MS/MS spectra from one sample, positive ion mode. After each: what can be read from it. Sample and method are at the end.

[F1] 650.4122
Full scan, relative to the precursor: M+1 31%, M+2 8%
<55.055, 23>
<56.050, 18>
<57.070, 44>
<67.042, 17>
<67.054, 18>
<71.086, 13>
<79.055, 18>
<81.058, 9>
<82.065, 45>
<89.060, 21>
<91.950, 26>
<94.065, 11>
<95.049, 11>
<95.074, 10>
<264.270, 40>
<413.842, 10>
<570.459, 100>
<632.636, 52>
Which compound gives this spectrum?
Mass differences fit SO3 to 570.459. Formula: undetermined. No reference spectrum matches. tR 60 s. CE 53.

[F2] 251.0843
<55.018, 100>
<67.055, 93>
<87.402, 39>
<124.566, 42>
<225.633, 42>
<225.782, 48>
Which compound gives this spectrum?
Ion formula probably C12H15N2O2S+. The spectrum may be mixed. tR 84 s. CE 53.
Peak assignments: m/z 55.018 C3H3O+; m/z 67.055 C5H7+

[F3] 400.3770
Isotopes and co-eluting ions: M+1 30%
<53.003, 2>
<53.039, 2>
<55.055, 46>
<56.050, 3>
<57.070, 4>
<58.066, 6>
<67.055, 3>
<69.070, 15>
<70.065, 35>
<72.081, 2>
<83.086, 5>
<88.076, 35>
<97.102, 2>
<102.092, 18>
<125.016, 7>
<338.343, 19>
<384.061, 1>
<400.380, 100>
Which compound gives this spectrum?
C24H50NO3+; most likely C24H49NO3 as [M+H]+. No structure assigned. tR 244 s. CE 53.
Candidates, with the chance of each: CCCCCCCCC=CCCCCCCCCN(CCO)CCOCCO as [M+H]+ 34%; tris(2-hydroxyethyl)-[(Z)-octadec-9-enyl]azanium, CCCCCCCCC=CCCCCCCCC[N+](CCO)(CCO)CCO as [M]+ 4%; something else 62%
Peak assignments: m/z 53.039 C4H5+; m/z 55.055 C4H7+; m/z 56.050 C3H6N+; m/z 57.070 C4H9+; m/z 58.066 C3H8N+; m/z 67.055 C5H7+; m/z 69.070 C5H9+; m/z 70.065 C4H8N+; m/z 72.081 C4H10N+; m/z 83.086 C6H11+; m/z 88.076 C4H10NO+; m/z 97.102 C7H13+; m/z 102.092 C5H12NO+; m/z 338.343 C22H44NO+ loss of C2H6O2; m/z 400.380 C24H50NO3+ (precursor)

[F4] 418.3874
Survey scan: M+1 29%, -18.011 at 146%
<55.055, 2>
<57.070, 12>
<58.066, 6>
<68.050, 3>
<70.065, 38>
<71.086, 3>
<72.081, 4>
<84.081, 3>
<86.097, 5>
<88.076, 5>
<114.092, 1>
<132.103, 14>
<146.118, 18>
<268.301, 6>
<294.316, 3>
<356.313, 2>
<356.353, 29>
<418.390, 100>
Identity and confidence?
Likely CCCCCCCCCCCCCCCCN(CCOCCO)CCOCCO or a close isomer (C24H51NO4, [M+H]+). tR 247 s. CE 53.
Candidates for C24H51NO4 [M+H]+, with the chance of each: CCCCCCCCCCCCCCCCN(CCOCCO)CCOCCO 72%; something else 28%
Peak assignments: m/z 55.055 C4H7+; m/z 57.070 C4H9+; m/z 58.066 C3H8N+; m/z 68.050 C4H6N+; m/z 70.065 C4H8N+; m/z 71.086 C5H11+; m/z 72.081 C4H10N+; m/z 84.081 C5H10N+; m/z 86.097 C5H12N+; m/z 88.076 C4H10NO+; m/z 132.103 C6H14NO2+; m/z 146.118 C7H16NO2+; m/z 268.301 C18H38N+; m/z 356.353 C22H46NO2+ loss of C2H6O2; m/z 418.390 C24H52NO4+ (precursor)

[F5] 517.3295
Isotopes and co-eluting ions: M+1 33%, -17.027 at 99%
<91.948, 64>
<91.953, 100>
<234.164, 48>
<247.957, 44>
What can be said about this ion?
Ion formula probably C26H49N2O6S+. Some main peaks are unassigned, so the spectrum may be mixed. tR 260 s. CE 53.

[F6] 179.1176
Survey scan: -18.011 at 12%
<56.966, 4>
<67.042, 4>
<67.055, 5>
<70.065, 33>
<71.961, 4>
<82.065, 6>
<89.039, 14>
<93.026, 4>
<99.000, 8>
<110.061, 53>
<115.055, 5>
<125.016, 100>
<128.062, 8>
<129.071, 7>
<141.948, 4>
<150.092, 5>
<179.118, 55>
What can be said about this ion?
Formula: undetermined. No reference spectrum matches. tR 267 s. CE 53.

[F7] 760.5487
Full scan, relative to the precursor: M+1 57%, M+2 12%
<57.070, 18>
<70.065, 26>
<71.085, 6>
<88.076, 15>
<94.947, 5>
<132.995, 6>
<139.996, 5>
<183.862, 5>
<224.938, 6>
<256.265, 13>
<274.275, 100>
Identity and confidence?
Formula: undetermined. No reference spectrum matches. tR 270 s. CE 53.

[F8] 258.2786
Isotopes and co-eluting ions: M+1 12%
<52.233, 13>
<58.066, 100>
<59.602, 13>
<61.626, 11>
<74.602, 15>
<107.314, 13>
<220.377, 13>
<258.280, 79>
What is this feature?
Ion formula probably C16H36NO+. A better scan would help confirm this. tR 277 s. CE 53.
Peak assignments: m/z 58.066 C3H8N+; m/z 258.280 C16H36NO+ (precursor)

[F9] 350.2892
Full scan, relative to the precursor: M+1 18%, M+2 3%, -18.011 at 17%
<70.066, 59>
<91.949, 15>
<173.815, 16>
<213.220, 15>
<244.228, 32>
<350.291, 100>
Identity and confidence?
Candidate ion formulas, none certain: C18H40NO5+ 0.52. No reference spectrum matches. tR 314 s. CE 53.

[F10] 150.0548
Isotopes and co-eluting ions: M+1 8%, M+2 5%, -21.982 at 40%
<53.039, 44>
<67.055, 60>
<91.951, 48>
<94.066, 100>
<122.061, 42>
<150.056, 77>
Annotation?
Composition C8H8NO2+; not identified further. tR 327 s. CE 53.
Candidates, with the chance of each: Pyridoxal, Cc1ncc(CO)c(C=O)c1O as [M+H-H2O]+ 30%; 4H-3,1-benzoxazin-6-ol, Oc1ccc2c(c1)COC=N2 as [M+H]+ 7%; 4,5-dihydrocyclopenta[c]pyridine-1,3-dione, O=C1CC2=C(C=CC2)C(=O)N1 as [M+H]+ 3%; something else 60%
Peak assignments: m/z 53.039 C4H5+ loss of C4H3NO2; m/z 67.055 C5H7+ loss of C3HNO2; m/z 94.066 C6H8N+ loss of C2O2; m/z 122.061 C7H8NO+ loss of CO; m/z 150.056 C8H8NO2+ (precursor)

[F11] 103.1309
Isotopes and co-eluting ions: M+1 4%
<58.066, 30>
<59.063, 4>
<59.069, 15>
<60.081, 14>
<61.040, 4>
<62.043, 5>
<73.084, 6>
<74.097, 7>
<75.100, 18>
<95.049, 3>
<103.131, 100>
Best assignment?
Composition C6H16N+; not identified further. The selected precursor is its M+1 isotope peak. tR 357 s. CE 53.

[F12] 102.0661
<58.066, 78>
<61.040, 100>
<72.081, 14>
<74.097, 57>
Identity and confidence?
Composition C3H8N3O+; not identified further. The spectrum may be mixed. tR 367 s. CE 53.

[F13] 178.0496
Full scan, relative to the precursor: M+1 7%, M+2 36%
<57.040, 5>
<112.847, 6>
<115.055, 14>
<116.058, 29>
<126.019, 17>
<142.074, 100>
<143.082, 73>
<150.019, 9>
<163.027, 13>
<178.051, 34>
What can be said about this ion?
Composition C11H10Cl+; not identified further. The selected precursor is its M+1 isotope peak. tR 407 s. CE 53.

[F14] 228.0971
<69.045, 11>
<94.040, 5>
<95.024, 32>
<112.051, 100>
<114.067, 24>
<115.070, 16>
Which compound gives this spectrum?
Tentatively Deoxycytidine, N=c1ccn(C2CC(O)C(CO)O2)c(O)n1 or a related isomer (C9H13N3O4, [M+H]+). The spectrum may be mixed. tR 521 s. CE 53.
Candidates for C9H13N3O4 [M+H]+, with the chance of each: Deoxycytidine, N=c1ccn(C2CC(O)C(CO)O2)c(O)n1 49%; CC1OC(n2ccc(N)nc2=O)C(O)C1O 3%; something else 48%
Peak assignments: m/z 69.045 C3H5N2+; m/z 94.040 C4H4N3+; m/z 95.024 C4H3N2O+; m/z 112.051 C4H6N3O+; m/z 114.067 C4H8N3O+

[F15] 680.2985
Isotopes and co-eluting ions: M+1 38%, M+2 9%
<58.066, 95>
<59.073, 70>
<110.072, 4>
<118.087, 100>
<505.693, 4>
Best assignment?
Candidate ion formulas, none certain: C44H42NO6+ 0.22; C36H46N3O8S+ 0.14. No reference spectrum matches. tR 622 s. CE 53.

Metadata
Organism or sample type: Rattus norvegicus
Instrument: Thermo Q Exactive Orbitrap
Material: serum
Time: 3 weeks treatment
Treatment: vehicle (saline)
Health: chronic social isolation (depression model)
This injection: group: Chronic social isolation; chromatography: HILIC; SeQuant ZIC-HILIC (150 x 2.1mm,5um)
Data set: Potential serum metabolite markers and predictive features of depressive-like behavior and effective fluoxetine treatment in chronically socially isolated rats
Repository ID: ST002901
